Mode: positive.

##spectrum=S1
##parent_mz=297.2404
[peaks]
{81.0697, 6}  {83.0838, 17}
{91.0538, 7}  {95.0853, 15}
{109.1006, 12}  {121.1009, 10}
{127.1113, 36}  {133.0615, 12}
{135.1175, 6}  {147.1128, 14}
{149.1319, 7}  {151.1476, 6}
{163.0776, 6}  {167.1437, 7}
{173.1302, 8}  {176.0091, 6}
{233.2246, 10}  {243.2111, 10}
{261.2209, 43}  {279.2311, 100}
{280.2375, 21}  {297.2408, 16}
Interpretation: Neutral losses: CH2O2 + H2O to 233.2246. By mass alone: 151.1476 C11H19+, 149.1319 C11H17+, 127.1113 C8H15O+, 121.1009 C9H13+, 109.1006 C8H13+, 95.0853 C7H11+, 91.0538 C7H7+, 81.0697 C6H9+. Elutes at 4.8 min.

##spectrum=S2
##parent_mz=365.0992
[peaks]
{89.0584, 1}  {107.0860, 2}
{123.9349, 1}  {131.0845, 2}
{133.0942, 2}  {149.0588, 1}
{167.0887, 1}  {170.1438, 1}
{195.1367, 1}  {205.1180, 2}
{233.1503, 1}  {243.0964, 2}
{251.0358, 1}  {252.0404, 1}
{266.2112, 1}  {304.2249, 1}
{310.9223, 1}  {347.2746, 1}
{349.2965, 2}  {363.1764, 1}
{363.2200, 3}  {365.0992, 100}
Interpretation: Tentative composition C19H18NaO6+. This scan alone may not settle the call. Elutes at 5.0 min.

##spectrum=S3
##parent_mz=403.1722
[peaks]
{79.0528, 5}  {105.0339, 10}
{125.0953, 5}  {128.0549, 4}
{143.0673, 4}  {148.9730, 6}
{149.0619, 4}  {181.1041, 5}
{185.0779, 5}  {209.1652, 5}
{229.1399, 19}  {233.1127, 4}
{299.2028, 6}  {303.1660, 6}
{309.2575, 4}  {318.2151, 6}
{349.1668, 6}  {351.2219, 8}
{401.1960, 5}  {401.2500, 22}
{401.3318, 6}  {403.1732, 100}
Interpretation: Tentative composition C20H28NaO7+. Elutes at 4.9 min.

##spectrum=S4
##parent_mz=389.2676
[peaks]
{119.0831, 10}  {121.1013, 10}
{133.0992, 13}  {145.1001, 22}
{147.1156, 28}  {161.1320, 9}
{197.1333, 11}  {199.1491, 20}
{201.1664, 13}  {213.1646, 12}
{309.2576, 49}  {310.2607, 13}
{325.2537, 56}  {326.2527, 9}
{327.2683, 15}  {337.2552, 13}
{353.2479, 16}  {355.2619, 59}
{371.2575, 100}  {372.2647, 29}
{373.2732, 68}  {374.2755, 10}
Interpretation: The ion is C24H37O4+. Elutes at 5.0 min.

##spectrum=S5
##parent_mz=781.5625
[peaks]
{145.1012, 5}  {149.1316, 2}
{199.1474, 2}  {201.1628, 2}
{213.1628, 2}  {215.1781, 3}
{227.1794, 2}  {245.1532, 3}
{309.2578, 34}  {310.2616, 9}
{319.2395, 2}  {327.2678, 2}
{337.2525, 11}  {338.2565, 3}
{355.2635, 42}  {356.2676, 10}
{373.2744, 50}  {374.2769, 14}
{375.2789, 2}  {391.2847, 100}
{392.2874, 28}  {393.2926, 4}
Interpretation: The ion is C48H77O8+. This scan alone may not settle the call. Elutes at 5.0 min.

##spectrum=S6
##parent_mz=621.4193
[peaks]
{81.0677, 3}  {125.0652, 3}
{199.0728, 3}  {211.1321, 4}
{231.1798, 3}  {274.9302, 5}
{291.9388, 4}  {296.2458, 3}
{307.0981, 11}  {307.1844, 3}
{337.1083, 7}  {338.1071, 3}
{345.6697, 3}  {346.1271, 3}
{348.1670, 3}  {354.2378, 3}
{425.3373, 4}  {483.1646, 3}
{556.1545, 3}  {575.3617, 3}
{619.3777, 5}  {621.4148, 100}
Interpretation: Tentative composition C30H62NaO11+. Another ion of the same compound would help confirm this. Elutes at 4.9 min.

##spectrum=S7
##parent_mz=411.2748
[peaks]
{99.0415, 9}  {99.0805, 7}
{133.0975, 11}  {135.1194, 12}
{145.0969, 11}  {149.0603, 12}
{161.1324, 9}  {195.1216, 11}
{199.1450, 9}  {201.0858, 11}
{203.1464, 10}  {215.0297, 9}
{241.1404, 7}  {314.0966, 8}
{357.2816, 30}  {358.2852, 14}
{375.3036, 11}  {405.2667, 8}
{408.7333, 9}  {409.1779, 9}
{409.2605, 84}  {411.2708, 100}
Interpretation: By mass alone: 145.0969 C6H13N2O2+, 99.0805 C6H11O+. Elutes at 4.9 min.

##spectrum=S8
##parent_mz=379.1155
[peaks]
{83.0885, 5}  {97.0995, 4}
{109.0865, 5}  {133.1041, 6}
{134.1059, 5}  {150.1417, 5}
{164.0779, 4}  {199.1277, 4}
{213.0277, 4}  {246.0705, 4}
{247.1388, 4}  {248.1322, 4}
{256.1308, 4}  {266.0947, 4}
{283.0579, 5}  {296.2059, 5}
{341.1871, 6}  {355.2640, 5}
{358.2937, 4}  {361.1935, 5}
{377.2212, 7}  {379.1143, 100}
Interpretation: Tentative composition C20H20NaO6+. This scan alone may not settle the call. Elutes at 5.0 min.

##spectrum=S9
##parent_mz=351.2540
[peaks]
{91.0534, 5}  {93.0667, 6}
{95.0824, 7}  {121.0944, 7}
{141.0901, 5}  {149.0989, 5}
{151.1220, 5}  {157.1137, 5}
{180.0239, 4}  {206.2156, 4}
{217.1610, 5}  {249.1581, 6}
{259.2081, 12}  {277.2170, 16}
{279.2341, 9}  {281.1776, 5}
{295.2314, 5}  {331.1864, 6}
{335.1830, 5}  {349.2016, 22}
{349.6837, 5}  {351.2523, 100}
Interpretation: Tentative composition C21H35O4+. This scan alone may not settle the call. Elutes at 4.8 min.

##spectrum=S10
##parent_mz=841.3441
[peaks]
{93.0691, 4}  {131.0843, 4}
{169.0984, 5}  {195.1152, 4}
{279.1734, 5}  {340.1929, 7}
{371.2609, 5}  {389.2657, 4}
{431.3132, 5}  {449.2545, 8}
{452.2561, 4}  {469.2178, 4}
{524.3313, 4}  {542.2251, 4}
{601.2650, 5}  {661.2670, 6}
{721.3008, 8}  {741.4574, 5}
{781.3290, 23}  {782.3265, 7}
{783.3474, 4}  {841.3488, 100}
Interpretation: By mass alone: 93.0691 C7H9+. Elutes at 5.0 min.

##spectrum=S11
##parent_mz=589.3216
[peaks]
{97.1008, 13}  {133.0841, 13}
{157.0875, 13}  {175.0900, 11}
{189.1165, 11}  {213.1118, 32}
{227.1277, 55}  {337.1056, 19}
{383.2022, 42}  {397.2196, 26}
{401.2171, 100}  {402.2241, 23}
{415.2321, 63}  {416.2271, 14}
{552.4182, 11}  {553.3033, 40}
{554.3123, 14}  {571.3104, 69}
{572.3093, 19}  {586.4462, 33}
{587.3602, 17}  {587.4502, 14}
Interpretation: The ion is C29H49O12+. This scan alone may not settle the call. Elutes at 4.9 min.

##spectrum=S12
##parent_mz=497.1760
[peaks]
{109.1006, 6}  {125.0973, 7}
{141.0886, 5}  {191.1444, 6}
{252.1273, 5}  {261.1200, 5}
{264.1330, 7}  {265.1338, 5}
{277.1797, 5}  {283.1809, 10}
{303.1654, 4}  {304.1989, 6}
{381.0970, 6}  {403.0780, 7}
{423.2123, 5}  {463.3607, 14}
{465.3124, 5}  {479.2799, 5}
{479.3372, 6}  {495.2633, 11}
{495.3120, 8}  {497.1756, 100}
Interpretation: Tentative composition C25H30NaO9+. This scan alone may not settle the call. Elutes at 4.9 min.

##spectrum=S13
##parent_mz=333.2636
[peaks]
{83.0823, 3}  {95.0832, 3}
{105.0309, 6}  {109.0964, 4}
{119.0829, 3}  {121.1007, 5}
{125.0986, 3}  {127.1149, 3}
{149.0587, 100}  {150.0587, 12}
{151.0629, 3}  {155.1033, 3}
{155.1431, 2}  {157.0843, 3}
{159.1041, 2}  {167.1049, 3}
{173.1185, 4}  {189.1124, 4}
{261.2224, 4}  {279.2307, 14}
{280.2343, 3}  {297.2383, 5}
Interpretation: Tentative composition C18H37O5+. This scan alone may not settle the call. Elutes at 4.8 min.

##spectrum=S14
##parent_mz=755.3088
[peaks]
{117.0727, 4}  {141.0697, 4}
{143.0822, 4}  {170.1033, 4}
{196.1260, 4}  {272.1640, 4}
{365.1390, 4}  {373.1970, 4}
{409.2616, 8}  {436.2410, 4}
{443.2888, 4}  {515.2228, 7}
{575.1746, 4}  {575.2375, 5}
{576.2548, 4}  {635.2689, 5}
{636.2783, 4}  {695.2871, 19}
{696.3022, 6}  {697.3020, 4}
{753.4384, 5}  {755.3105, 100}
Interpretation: The ion is C34H52NaO17+. This scan alone may not settle the call. Elutes at 4.8 min.

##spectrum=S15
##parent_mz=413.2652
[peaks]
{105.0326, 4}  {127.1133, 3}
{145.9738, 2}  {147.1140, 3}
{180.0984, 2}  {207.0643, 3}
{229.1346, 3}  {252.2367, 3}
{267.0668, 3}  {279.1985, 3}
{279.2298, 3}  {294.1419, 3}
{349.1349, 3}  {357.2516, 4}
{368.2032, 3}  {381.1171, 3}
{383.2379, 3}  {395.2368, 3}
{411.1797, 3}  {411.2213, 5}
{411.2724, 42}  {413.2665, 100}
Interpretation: Tentative composition C24H38NaO4+. This scan alone may not settle the call. Elutes at 4.8 min.

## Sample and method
Species: Homo sapiens
Instrument: maXis
Material: feces
Title: Danone fermentation study
MassIVE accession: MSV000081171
